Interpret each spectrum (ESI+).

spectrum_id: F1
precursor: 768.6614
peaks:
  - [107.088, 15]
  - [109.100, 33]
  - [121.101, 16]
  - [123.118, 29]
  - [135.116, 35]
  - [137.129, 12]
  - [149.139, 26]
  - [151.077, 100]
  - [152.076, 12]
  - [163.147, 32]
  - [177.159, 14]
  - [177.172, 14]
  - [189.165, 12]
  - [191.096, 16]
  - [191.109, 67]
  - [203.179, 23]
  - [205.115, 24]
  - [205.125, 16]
Likely formula C53H82O2 ([M+NH4]+, ion C53H86NO2+). Class: Prenol lipids. A better scan would help confirm this. Elutes at 7.1 min. Collision energy 20.
Candidates for C53H82O2 [M+NH4]+, with the chance of each: plastochromanol 8, CC(C)=CCCC(C)=CCCC(C)=CCCC(C)=CCCC(C)=CCCC(C)=CCCC(C)=CCCC(C)=CCCC1(C)CCc2cc(O)c(C)c(C)c2O1, p=0.23; plastoquinol-9, CC(C)=CCCC(C)=CCCC(C)=CCCC(C)=CCCC(C)=CCCC(C)=CCCC(C)=CCCC(C)=CCCC(C)=CCc1cc(O)c(C)c(C)c1O, p=0.10; not listed, p=0.67
Assigned peaks: 205.125 C13H17O2+; 203.179 C15H23+; 191.109 C12H15O2+; 189.165 C14H21+; 163.147 C12H19+; 135.116 C10H15+; 123.118 C9H15+; 109.100 C8H13+

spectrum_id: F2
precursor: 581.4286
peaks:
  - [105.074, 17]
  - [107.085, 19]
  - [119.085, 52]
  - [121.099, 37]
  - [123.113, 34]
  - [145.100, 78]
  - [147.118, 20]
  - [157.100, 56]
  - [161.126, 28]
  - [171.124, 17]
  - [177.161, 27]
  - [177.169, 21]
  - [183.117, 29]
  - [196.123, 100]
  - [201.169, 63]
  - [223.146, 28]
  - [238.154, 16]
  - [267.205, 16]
Ion formula probably C41H57O2+. A better scan would help confirm this. Much of the strong signal is not assigned to this ion. Elutes at 7.6 min. Collision energy 20.

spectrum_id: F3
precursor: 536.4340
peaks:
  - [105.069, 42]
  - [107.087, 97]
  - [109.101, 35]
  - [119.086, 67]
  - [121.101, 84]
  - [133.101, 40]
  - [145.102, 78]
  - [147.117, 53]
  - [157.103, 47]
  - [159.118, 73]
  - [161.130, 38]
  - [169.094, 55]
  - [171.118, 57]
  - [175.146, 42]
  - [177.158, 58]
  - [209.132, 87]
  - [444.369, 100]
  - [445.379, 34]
By mass alone: 145.102 C11H13+, 107.087 C8H11+. Elutes at 7.5 min. Collision energy 20.

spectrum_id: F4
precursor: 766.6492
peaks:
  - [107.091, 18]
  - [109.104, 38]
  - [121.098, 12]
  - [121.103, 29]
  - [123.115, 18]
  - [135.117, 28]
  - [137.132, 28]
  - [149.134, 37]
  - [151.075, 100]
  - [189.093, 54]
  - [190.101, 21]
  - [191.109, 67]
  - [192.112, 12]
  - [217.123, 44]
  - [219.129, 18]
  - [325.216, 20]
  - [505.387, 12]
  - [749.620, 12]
Losses from the precursor: NH3 to 749.620. By mass alone: 149.134 C11H17+. Elutes at 7.0 min. Collision energy 20.

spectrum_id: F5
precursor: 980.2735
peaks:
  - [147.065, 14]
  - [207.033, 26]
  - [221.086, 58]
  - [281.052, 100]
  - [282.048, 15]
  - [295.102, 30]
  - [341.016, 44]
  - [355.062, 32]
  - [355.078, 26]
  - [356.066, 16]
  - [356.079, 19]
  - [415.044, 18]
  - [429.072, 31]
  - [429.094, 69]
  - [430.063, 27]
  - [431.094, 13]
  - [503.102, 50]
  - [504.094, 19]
Reads as siloxane background ion. A better scan would help confirm this. Elutes at 7.3 min. Collision energy 20.

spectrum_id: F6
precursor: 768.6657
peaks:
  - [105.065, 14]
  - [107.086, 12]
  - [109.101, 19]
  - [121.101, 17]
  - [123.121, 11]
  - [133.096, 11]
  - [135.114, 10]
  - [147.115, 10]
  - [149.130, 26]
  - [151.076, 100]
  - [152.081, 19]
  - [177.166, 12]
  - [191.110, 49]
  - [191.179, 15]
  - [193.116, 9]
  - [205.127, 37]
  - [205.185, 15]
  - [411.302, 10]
Ion formula probably C53H86NO2+. A better scan would help confirm this. Much of the strong signal is not assigned to this ion. Elutes at 7.2 min. Collision energy 20.

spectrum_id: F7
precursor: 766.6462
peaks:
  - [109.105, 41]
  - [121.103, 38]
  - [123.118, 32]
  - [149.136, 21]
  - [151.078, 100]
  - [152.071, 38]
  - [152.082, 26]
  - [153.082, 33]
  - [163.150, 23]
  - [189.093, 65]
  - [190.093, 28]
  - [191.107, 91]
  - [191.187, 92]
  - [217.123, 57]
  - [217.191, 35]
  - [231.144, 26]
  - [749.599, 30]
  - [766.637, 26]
By mass alone: 123.118 C9H15+. Elutes at 7.1 min. Collision energy 20.

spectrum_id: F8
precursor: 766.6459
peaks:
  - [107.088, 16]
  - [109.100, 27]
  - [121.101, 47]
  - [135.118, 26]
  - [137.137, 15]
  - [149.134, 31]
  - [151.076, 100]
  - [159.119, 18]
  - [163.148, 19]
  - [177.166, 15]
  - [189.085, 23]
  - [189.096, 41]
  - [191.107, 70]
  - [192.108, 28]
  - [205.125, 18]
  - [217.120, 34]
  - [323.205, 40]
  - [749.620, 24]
Losses from the precursor: NH3 to 749.620. By mass alone: 149.134 C11H17+, 135.118 C10H15+. Elutes at 7.0 min. Collision energy 20.

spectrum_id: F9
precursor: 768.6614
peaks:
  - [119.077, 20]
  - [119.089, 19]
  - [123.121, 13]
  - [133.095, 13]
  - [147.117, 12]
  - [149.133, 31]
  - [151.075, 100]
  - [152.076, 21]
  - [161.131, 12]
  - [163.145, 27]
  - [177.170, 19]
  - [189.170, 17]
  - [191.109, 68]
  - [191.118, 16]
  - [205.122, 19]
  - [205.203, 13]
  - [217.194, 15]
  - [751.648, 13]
Likely formula C53H82O2 ([M+NH4]+, ion C53H86NO2+). Class: Prenol lipids. A better scan would help confirm this. Elutes at 7.1 min. Collision energy 20.
Candidates for C53H82O2 [M+NH4]+, with the chance of each: plastochromanol 8, CC(C)=CCCC(C)=CCCC(C)=CCCC(C)=CCCC(C)=CCCC(C)=CCCC(C)=CCCC(C)=CCCC1(C)CCc2cc(O)c(C)c(C)c2O1, p=0.23; plastoquinol-9, CC(C)=CCCC(C)=CCCC(C)=CCCC(C)=CCCC(C)=CCCC(C)=CCCC(C)=CCCC(C)=CCCC(C)=CCc1cc(O)c(C)c(C)c1O, p=0.10; not listed, p=0.67
Assigned peaks: 217.194 C16H25+; 205.122 C13H17O2+; 191.109 C12H15O2+; 161.131 C12H17+; 151.075 C9H11O2+; 149.133 C11H17+; 147.117 C11H15+

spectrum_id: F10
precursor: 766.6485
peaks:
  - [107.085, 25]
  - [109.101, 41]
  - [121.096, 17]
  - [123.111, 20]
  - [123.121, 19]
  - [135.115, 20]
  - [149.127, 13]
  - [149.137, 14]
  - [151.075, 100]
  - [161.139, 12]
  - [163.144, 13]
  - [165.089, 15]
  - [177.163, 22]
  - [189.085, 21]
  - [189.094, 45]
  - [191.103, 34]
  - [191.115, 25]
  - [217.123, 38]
By mass alone: 161.139 C6H17N4O+, 149.127 C6H17N2O2+. Elutes at 7.1 min. Collision energy 20.

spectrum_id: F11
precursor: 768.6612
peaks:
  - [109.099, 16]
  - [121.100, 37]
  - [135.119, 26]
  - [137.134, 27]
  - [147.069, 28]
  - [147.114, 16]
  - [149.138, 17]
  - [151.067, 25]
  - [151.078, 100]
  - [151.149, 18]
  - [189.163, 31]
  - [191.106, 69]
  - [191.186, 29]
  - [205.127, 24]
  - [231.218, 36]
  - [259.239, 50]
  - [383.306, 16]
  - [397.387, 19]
Composition C53H86NO2+; not identified further. Class: Prenol lipids. A better scan would help confirm this. Elutes at 7.2 min. Collision energy 20.
Assigned peaks: 397.387 C29H49+; 259.239 C19H31+; 191.106 C12H15O2+; 189.163 C14H21+; 151.149 C11H19+; 137.134 C10H17+; 109.099 C8H13+

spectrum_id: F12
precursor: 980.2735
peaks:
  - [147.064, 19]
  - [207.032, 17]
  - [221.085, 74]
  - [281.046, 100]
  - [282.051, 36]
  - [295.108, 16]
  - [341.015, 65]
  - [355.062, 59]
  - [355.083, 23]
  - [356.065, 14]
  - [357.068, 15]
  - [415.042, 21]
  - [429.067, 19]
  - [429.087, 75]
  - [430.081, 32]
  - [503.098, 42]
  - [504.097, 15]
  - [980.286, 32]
Reads as siloxane background ion. A better scan would help confirm this. Elutes at 7.3 min. Collision energy 20.

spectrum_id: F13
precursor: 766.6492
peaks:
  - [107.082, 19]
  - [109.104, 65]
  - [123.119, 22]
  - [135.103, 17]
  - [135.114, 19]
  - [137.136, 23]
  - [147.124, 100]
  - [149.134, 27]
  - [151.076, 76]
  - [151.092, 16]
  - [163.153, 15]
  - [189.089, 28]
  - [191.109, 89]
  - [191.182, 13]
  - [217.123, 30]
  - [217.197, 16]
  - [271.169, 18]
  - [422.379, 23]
By mass alone: 149.134 C11H17+, 147.124 C5H15N4O+. Elutes at 7.0 min. Collision energy 20.

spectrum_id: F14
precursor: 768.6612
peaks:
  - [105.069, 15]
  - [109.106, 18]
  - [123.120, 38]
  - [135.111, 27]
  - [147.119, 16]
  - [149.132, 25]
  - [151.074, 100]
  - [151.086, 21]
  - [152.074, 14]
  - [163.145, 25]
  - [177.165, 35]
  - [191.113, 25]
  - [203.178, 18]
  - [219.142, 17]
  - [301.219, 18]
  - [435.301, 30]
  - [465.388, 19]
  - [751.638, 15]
Ion formula probably C53H86NO2+. A better scan would help confirm this. Much of the strong signal is not assigned to this ion. Elutes at 7.2 min. Collision energy 20.

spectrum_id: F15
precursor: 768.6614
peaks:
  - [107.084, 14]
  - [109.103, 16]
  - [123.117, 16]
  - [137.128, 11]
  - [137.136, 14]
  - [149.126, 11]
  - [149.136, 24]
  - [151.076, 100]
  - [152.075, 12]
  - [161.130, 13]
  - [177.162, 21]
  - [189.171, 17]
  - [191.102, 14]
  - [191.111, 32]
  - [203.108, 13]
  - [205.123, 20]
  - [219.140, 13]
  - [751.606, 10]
Ion formula probably C53H86NO2+. A better scan would help confirm this. Elutes at 7.1 min. Collision energy 20.
Assigned peaks: 219.140 C14H19O2+; 205.123 C13H17O2+; 203.108 C13H15O2+; 177.162 C13H21+; 151.076 C9H11O2+; 123.117 C9H15+; 107.084 C8H11+

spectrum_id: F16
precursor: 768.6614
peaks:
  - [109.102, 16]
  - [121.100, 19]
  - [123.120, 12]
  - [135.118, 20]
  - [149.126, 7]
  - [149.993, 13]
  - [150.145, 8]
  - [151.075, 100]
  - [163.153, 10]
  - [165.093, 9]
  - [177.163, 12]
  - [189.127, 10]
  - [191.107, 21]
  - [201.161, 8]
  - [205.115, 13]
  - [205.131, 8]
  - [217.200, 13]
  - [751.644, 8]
Ion formula probably C53H86NO2+. Elutes at 7.1 min. Collision energy 20.
Assigned peaks: 751.644 C53H83O2+; 191.107 C12H15O2+; 189.127 C13H17O+; 177.163 C13H21+; 151.075 C9H11O2+; 135.118 C10H15+; 109.102 C8H13+

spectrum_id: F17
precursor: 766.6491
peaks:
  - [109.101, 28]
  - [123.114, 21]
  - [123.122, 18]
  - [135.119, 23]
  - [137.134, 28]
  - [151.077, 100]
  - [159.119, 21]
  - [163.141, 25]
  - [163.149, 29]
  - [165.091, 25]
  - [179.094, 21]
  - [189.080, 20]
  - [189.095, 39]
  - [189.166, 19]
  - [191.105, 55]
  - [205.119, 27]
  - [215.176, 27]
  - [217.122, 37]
By mass alone: 163.149 C12H19+, 137.134 C10H17+. Elutes at 7.0 min. Collision energy 20.

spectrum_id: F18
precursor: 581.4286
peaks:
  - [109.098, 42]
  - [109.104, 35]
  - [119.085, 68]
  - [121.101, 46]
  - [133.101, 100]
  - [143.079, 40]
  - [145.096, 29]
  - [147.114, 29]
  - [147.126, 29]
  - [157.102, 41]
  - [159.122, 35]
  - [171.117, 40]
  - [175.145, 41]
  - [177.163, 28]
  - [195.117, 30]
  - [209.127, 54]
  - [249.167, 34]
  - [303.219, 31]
Ion formula probably C41H57O2+. A better scan would help confirm this. Much of the strong signal is not assigned to this ion. Elutes at 7.6 min. Collision energy 20.

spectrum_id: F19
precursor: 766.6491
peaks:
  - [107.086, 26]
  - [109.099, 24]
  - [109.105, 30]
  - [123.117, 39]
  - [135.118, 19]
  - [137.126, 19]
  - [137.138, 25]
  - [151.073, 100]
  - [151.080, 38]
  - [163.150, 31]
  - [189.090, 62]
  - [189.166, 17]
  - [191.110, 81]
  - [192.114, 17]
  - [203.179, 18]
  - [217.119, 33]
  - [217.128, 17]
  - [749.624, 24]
Losses from the precursor: NH3 to 749.624. By mass alone: 135.118 C10H15+, 123.117 C9H15+, 107.086 C8H11+. Elutes at 7.0 min. Collision energy 20.

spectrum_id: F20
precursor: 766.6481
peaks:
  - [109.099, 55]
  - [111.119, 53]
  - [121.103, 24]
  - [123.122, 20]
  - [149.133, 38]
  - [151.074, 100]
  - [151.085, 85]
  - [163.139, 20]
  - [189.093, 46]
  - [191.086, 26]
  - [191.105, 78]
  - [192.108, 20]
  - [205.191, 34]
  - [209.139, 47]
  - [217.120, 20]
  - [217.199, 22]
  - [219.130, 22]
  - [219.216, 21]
By mass alone: 149.133 C11H17+, 111.119 C8H15+. Elutes at 7.1 min. Collision energy 20.

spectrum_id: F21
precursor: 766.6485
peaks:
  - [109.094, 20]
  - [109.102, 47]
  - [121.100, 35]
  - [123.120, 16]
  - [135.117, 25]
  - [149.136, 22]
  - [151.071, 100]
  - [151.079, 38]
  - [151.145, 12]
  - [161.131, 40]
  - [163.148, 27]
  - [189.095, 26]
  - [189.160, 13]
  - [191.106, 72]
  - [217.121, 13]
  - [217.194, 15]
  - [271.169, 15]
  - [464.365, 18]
By mass alone: 135.117 C10H15+, 109.102 C8H13+. Elutes at 7.1 min. Collision energy 20.

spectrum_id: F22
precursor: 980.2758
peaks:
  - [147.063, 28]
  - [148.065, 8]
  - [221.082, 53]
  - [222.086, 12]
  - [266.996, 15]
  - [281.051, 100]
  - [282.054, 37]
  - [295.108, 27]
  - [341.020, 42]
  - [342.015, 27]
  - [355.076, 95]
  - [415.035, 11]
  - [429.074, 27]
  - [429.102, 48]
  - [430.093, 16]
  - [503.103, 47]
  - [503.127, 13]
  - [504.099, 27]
Reads as siloxane background ion. Elutes at 7.3 min. Collision energy 20.

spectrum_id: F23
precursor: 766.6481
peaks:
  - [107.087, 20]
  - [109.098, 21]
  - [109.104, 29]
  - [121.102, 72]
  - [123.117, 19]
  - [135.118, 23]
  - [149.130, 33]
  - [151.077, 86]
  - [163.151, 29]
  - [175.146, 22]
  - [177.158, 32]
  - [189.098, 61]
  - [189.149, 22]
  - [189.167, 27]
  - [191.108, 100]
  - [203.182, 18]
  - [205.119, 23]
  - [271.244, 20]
Ion formula probably C53H84NO2+. Elutes at 7.1 min. Collision energy 20.
Candidates for C53H80O2 [M+NH4]+, with the chance of each: Plastoquinone, CC(C)=CCCC(C)=CCCC(C)=CCCC(C)=CCCC(C)=CCCC(C)=CCCC(C)=CCCC(C)=CCCC(C)=CCC1=CC(=O)C(C)=C(C)C1=O, p=0.31; not listed, p=0.69
Assigned peaks: 271.244 C20H31+; 191.108 C12H15O2+; 151.077 C9H11O2+; 135.118 C10H15+; 123.117 C9H15+; 107.087 C8H11+

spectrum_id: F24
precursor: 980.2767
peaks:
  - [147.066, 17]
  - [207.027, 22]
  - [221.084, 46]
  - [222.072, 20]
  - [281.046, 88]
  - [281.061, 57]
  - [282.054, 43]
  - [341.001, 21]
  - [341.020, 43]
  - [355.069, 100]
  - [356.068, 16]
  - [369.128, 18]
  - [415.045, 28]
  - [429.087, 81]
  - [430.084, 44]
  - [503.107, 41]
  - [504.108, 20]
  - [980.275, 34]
Reads as siloxane background ion. Elutes at 7.3 min. Collision energy 20.

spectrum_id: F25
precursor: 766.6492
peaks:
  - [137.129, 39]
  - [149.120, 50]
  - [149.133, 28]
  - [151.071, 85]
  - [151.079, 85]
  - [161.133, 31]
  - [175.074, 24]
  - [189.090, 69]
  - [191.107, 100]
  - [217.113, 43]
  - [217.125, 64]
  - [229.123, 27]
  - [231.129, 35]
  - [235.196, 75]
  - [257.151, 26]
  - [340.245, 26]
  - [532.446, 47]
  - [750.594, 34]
By mass alone: 161.133 C12H17+, 149.133 C11H17+. Elutes at 7.0 min. Collision energy 20.

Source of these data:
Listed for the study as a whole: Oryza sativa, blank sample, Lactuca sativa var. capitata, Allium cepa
Mass spectrometer: Waters Xevo G2 Q-Tof
Run details: organism: Stevia rebaudiana; tissue: leaf, stem; growth med: soil (promix and vermiculite)
Dataset: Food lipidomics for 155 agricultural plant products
